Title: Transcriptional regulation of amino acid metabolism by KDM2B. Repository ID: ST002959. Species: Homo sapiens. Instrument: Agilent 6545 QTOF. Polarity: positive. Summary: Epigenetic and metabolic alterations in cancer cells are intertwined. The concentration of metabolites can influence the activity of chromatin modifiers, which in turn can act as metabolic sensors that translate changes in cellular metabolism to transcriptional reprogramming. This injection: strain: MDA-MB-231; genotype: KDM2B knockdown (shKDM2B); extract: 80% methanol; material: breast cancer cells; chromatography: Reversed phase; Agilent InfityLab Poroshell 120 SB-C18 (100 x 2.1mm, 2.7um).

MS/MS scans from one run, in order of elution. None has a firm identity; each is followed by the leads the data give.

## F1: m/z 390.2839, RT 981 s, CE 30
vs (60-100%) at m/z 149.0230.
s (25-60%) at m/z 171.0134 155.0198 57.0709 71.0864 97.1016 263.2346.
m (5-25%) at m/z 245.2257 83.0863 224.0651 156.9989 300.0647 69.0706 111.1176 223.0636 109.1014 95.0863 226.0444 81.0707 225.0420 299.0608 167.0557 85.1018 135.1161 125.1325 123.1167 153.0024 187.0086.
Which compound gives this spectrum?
Small ions: 125.1325 C9H17+, 123.1167 C9H15+, 111.1176 C8H15+, 109.1014 C8H13+, 97.1016 C7H13+, 95.0863 C7H11+, 85.1018 C6H13+, 83.0863 C6H11+, 81.0707 C6H9+, 71.0864 C5H11+, 69.0706 C5H9+.

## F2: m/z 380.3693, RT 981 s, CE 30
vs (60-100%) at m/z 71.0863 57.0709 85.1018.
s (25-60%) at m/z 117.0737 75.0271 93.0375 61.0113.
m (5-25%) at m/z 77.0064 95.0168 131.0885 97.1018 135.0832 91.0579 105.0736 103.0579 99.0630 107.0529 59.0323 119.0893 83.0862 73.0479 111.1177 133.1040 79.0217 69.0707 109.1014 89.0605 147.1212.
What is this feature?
Small ions: 111.1177 C8H15+, 109.1014 C8H13+, 97.1018 C7H13+, 89.0605 C4H9O2+, 85.1018 C6H13+, 83.0862 C6H11+, 71.0863 C5H11+, 69.0707 C5H9+.

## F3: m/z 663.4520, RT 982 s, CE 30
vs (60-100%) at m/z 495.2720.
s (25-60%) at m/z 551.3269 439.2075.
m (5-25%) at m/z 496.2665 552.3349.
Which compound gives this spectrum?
Best ion formula, uncertain: C42H64O4P+. This spectrum alone may not be enough to confirm it. Much of the strong signal is not assigned to this ion.

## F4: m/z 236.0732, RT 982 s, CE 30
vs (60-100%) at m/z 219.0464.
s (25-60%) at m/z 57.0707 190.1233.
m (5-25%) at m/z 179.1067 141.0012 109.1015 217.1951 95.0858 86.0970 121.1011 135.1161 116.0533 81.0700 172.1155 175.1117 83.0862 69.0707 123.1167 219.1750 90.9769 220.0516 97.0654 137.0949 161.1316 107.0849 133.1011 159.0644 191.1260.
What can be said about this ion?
Best ion formula, uncertain: C12H14NO2S+.

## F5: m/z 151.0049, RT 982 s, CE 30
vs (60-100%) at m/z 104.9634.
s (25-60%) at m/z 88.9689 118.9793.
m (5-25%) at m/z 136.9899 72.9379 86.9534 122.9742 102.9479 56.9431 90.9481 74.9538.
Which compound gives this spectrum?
Reads as inorganic or metal-containing ion. Confidence 0.80.

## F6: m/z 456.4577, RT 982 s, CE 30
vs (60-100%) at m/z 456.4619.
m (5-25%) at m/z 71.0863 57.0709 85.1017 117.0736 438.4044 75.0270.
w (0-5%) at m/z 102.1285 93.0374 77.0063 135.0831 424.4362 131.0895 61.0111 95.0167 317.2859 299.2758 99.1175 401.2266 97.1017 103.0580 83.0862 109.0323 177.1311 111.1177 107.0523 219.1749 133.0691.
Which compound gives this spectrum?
Small ions: 111.1177 C8H15+, 102.1285 C6H16N+, 99.1175 C7H15+, 97.1017 C7H13+, 85.1017 C6H13+, 83.0862 C6H11+, 71.0863 C5H11+.

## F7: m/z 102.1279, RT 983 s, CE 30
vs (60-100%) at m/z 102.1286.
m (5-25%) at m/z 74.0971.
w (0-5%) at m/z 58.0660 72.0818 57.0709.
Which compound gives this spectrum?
Likely Triethylamine, CCN(CC)CC (C6H15N, [M+H]+). Confidence 0.78.
Candidates for C6H15N [M+H]+, with the chance of each: Triethylamine, CCN(CC)CC 0.78 | none of these 0.22
Assigned peaks: m/z 57.0709 C4H9+ (loss of C2H7N) | m/z 58.0660 C3H8N+ (loss of C3H8) | m/z 72.0818 C4H10N+ (loss of C2H6) | m/z 74.0971 C4H12N+ (loss of C2H4) | m/z 102.1286 precursor

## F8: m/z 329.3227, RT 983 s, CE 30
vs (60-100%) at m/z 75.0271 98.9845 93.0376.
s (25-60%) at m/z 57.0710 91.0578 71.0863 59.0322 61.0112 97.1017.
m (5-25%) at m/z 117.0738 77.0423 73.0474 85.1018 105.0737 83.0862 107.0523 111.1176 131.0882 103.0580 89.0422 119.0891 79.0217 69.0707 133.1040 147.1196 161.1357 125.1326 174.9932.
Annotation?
Small ions: 125.1326 C9H17+, 111.1176 C8H15+, 97.1017 C7H13+, 85.1018 C6H13+, 83.0862 C6H11+, 71.0863 C5H11+.

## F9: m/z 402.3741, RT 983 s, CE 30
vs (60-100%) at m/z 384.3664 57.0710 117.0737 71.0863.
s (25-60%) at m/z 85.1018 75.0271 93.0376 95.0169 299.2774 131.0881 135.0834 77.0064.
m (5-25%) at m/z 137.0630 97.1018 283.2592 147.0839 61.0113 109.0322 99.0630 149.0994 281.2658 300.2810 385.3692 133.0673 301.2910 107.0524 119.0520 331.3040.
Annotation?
Precursor loses H2O to 384.3664. Small ions: 97.1018 C7H13+, 85.1018 C6H13+, 71.0863 C5H11+.

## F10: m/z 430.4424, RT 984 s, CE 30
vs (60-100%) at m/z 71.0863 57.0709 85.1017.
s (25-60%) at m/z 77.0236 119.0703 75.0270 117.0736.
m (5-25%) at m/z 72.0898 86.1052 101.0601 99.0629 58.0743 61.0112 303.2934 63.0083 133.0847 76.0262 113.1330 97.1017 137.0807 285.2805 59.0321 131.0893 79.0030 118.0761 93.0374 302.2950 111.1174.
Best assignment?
Small ions: 119.0703 C5H11O3+, 113.1330 C8H17+, 111.1174 C8H15+, 101.0601 C5H9O2+, 97.1017 C7H13+, 85.1017 C6H13+, 77.0236 C2H5O3+, 71.0863 C5H11+.

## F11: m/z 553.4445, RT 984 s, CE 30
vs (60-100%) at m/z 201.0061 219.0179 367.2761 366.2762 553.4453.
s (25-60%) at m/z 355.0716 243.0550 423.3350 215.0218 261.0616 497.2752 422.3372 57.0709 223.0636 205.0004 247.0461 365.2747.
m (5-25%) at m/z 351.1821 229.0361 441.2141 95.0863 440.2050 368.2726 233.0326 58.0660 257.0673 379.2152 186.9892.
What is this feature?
Small ions: 95.0863 C7H11+.

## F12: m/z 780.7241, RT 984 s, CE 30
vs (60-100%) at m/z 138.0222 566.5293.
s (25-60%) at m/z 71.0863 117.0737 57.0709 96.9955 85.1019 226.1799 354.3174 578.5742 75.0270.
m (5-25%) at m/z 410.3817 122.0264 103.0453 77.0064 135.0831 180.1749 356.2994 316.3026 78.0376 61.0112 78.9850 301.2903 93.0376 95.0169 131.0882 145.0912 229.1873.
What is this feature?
Small ions: 85.1019 C6H13+, 71.0863 C5H11+.

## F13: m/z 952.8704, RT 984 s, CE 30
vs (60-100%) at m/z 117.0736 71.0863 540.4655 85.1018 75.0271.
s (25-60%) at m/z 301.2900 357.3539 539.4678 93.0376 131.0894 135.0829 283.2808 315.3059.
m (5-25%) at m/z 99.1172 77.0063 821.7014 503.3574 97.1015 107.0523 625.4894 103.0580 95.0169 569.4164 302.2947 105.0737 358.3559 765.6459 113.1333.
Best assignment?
Small ions: 113.1333 C8H17+, 99.1172 C7H15+, 97.1015 C7H13+, 85.1018 C6H13+, 71.0863 C5H11+.

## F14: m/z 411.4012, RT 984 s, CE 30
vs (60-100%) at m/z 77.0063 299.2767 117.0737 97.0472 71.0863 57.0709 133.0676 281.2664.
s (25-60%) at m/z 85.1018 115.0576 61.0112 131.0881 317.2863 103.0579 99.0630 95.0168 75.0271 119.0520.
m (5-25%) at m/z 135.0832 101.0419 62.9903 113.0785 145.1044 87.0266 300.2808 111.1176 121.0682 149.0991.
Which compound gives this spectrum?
Small ions: 111.1176 C8H15+, 85.1018 C6H13+, 71.0863 C5H11+.

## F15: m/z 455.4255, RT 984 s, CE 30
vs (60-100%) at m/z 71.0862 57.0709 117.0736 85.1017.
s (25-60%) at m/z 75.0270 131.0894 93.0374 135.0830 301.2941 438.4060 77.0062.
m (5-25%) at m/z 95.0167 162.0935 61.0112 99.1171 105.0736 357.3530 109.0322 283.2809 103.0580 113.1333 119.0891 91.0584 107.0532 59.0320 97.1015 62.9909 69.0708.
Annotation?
Small ions: 113.1333 C8H17+, 99.1171 C7H15+, 97.1015 C7H13+, 85.1017 C6H13+, 71.0862 C5H11+.
